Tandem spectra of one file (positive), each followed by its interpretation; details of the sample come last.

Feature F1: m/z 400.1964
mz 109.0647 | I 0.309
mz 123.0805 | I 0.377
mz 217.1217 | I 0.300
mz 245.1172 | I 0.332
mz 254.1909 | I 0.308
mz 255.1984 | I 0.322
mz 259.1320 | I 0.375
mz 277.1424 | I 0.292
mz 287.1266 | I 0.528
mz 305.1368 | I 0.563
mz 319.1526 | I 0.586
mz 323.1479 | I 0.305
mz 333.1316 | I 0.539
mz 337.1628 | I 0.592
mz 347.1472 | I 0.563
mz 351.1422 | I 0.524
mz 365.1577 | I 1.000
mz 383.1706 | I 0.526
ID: Ion formula C19H30NO8+; adduct and structure open. Eluted at 4.4 min.
Assigned peaks: m/z 383.1706 C19H27O8+ (loss of NH3); m/z 323.1479 C17H23O6+ (loss of C2H7NO2); m/z 319.1526 C18H23O5+ (loss of CH7NO3); m/z 287.1266 C17H19O4+; m/z 277.1424 C16H21O4+; m/z 259.1320 C16H19O3+; m/z 254.1909 C18H24N+; m/z 217.1217 C14H17O2+; m/z 109.0647 C7H9O+

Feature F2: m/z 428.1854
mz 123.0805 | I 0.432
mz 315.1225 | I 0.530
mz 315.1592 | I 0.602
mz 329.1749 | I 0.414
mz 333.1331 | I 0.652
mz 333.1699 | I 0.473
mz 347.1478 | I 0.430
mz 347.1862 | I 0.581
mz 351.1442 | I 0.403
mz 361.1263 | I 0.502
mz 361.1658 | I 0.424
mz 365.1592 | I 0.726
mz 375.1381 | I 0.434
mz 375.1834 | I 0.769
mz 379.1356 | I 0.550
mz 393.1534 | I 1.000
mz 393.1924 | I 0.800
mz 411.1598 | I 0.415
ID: Likely metal adduct ion. Eluted at 4.4 min.

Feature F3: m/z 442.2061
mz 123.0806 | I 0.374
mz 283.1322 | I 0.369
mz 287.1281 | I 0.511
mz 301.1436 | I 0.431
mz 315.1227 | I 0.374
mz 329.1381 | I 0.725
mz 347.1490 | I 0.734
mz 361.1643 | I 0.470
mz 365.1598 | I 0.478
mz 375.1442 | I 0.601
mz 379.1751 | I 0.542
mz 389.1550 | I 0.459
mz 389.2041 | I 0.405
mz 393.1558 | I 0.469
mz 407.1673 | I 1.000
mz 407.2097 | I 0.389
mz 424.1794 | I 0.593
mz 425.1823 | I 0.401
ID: Ion formula C21H32NO9+; adduct and structure open. Eluted at 4.4 min.
Assigned peaks: m/z 425.1823 C21H29O9+ (loss of NH3); m/z 393.1558 C20H25O8+ (loss of CH7NO); m/z 389.2041 C18H31NO8+•; m/z 379.1751 C20H27O7+ (loss of CH5NO2); m/z 375.1442 C20H23O7+ (loss of CH9NO2); m/z 365.1598 C19H25O7+ (loss of C2H7NO2); m/z 361.1643 C20H25O6+ (loss of CH7NO3); m/z 347.1490 C19H23O6+ (loss of C2H9NO3); m/z 329.1381 C19H21O5+; m/z 315.1227 C18H19O5+; m/z 301.1436 C18H21O4+; m/z 283.1322 C18H19O3+

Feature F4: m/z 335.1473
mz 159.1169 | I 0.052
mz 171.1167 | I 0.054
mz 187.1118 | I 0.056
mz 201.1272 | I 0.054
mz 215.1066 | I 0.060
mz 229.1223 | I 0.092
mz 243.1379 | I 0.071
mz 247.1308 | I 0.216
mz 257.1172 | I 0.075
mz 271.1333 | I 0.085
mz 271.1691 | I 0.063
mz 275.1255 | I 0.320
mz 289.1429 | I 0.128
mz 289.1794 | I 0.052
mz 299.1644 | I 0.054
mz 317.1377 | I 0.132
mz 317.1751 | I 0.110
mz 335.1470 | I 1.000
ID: Ion C16H24NaO6+, likely [M+Na]+ of C16H24O6; structure open. Another ion of the same compound would help confirm this. Eluted at 4.5 min.
Assigned peaks: m/z 335.1470 C16H24NaO6+ precursor; m/z 275.1255 C14H20NaO4+ (loss of C2H4O2); m/z 257.1172 C16H17O3+ (loss of H7NaO3); m/z 247.1308 C13H20NaO3+ (loss of C3H4O3); m/z 243.1379 C16H19O2+ (loss of H5NaO4); m/z 229.1223 C15H17O2+; m/z 215.1066 C14H15O2+; m/z 201.1272 C14H17O+; m/z 187.1118 C13H15O+; m/z 171.1167 C13H15+; m/z 159.1169 C12H15+

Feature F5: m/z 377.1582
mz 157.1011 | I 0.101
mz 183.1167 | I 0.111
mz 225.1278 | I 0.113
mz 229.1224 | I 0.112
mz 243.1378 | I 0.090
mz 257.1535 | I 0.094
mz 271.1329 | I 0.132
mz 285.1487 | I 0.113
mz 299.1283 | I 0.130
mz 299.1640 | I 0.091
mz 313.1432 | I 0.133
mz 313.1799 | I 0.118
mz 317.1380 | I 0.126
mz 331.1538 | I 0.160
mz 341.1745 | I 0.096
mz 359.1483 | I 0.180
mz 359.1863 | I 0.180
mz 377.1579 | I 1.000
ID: Ion formula C20H25O7+; adduct and structure open. Eluted at 4.5 min.
Assigned peaks: m/z 377.1579 C20H25O7+ precursor; m/z 359.1483 C20H23O6+ (loss of H2O); m/z 331.1538 C19H23O5+ (loss of CH2O2); m/z 317.1380 C18H21O5+ (loss of C2H4O2); m/z 313.1432 C19H21O4+ (loss of CH2O2 + H2O); m/z 299.1640 C19H23O3+ (loss of CH2O4); m/z 299.1283 C18H19O4+ (loss of C2H6O3); m/z 285.1487 C18H21O3+ (loss of C2H4O4); m/z 271.1329 C17H19O3+; m/z 257.1535 C17H21O2+; m/z 243.1378 C16H19O2+; m/z 229.1224 C15H17O2+; m/z 225.1278 C16H17O+; m/z 183.1167 C14H15+; m/z 157.1011 C12H13+

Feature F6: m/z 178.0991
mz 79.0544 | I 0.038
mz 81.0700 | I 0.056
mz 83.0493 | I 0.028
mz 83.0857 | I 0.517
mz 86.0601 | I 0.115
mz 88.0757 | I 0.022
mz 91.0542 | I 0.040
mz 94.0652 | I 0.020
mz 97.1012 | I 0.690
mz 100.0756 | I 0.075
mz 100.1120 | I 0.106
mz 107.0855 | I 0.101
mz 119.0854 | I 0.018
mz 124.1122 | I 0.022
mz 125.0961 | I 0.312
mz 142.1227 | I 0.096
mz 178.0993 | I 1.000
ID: Tentatively 8-chlorooctanamide, NC(=O)CCCCCCCCl (C8H16ClNO, [M+H]+). Class: Fatty Acyls. Eluted at 4.5 min.
Possible structures for C8H16ClNO [M+H]+ (probability): 64% 8-chlorooctanamide, NC(=O)CCCCCCCCl; 36% not listed
Assigned peaks: m/z 178.0993 C8H17ClNO+ precursor; m/z 142.1227 C8H16NO+ (loss of HCl); m/z 100.1120 C6H14N+ (loss of C2H3ClO); m/z 100.0756 C5H10NO+ (loss of C3H7Cl); m/z 97.1012 C7H13+ (loss of CH4ClNO); m/z 86.0601 C4H8NO+ (loss of C4H9Cl); m/z 83.0857 C6H11+ (loss of C2H6ClNO); m/z 83.0493 C5H7O+ (loss of C3H10ClN); m/z 81.0700 C6H9+ (loss of C2H8ClNO); m/z 79.0544 C6H7+ (loss of C2H10ClNO)

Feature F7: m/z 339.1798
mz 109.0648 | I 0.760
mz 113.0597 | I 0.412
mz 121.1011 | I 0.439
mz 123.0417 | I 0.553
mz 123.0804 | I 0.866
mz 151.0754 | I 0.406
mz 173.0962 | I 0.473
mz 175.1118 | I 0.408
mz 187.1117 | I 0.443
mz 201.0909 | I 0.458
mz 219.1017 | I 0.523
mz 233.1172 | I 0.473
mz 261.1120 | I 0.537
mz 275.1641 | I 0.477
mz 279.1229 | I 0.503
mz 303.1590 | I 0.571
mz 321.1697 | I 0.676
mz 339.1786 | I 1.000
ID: Ion C18H27O6+, likely [M+H]+ of C18H26O6; structure open. Eluted at 4.5 min.
Assigned peaks: m/z 339.1786 C18H27O6+ precursor; m/z 321.1697 C18H25O5+ (loss of H2O); m/z 303.1590 C18H23O4+ (loss of 2 H2O); m/z 279.1229 C15H19O5+ (loss of C3H8O); m/z 275.1641 C17H23O3+ (loss of CH2O2 + H2O); m/z 261.1120 C15H17O4+ (loss of C3H10O2); m/z 233.1172 C14H17O3+; m/z 219.1017 C13H15O3+; m/z 187.1117 C13H15O+; m/z 175.1118 C12H15O+; m/z 173.0962 C12H13O+; m/z 151.0754 C9H11O2+; m/z 113.0597 C6H9O2+; m/z 109.0648 C7H9O+

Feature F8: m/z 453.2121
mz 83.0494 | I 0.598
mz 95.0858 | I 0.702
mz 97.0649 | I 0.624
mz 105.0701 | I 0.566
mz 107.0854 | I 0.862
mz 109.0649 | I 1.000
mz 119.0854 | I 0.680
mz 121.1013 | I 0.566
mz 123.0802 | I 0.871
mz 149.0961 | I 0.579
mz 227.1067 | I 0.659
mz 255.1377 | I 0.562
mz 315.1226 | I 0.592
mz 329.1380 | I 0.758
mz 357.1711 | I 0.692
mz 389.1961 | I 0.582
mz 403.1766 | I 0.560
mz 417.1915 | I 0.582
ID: Tentative composition C23H33O9+. Eluted at 4.5 min.
Assigned peaks: m/z 417.1915 C23H29O7+ (loss of 2 H2O); m/z 403.1766 C22H27O7+ (loss of CH6O2); m/z 389.1961 C22H29O6+ (loss of CH2O2 + H2O); m/z 357.1711 C21H25O5+ (loss of C2H8O4); m/z 255.1377 C17H19O2+; m/z 227.1067 C15H15O2+; m/z 149.0961 C10H13O+; m/z 119.0854 C9H11+; m/z 109.0649 C7H9O+; m/z 107.0854 C8H11+; m/z 105.0701 C8H9+; m/z 97.0649 C6H9O+; m/z 95.0858 C7H11+; m/z 83.0494 C5H7O+

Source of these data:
Source given for the study: environmental samples
Instrument: Q Exactive
Preparation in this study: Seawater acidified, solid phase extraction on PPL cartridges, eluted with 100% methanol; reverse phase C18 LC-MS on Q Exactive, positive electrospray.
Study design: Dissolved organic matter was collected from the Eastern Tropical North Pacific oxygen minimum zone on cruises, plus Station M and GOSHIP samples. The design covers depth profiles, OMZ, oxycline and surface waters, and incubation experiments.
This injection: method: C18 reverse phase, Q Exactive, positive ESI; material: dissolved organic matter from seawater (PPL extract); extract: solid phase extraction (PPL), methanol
Project: Lab ETNP 2017 and 2018
MassIVE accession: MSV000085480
